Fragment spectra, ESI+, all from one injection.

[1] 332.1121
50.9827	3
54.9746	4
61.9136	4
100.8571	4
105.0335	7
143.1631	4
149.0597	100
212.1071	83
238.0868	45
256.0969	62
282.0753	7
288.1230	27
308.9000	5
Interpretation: Ion formula probably C17H18NO6+. Confidence 0.85. Retention time: 82 s.
Peaks: 105.0335 = C7H5O+ | 149.0597 = C9H9O2+ (C8H9NO4 lost) | 212.1071 = C14H14NO+ (C3H4O5 lost) | 238.0868 = C15H12NO2+ (C2H6O4 lost) | 256.0969 = C15H14NO3+ (C2H4O3 lost) | 282.0753 = C16H12NO4+ (CH6O2 lost) | 288.1230 = C16H18NO4+ (CO2 lost)

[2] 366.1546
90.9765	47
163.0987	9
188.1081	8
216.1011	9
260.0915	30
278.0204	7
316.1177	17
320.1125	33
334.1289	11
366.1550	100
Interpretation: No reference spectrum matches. No formula scored well. Precursor loses CH4O to 334.1289, C2H6O to 320.1125. Retention time: 85 s.

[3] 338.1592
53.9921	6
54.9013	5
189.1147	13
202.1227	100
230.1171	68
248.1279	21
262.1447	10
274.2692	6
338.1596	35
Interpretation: Ion formula probably C17H24NO6+. Confidence 0.61. Retention time: 85 s.
Peaks: 189.1147 = C12H15NO+• | 202.1227 = C13H16NO+ (C4H8O5 lost) | 230.1171 = C14H16NO2+ (C3H8O4 lost) | 248.1279 = C14H18NO3+ (C3H6O3 lost) | 262.1447 = C15H20NO3+ (C2H4O3 lost) | 338.1596 = precursor

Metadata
Mass spectrometer: Q Exactive
Preparation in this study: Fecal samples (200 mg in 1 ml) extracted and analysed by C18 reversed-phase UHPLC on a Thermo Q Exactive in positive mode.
Run type: standard
Method: C18 RP UHPLC positive, Q Exactive
Material: standard mix
Data set: Neurogerm Core buffer-stored samples.
Keywords: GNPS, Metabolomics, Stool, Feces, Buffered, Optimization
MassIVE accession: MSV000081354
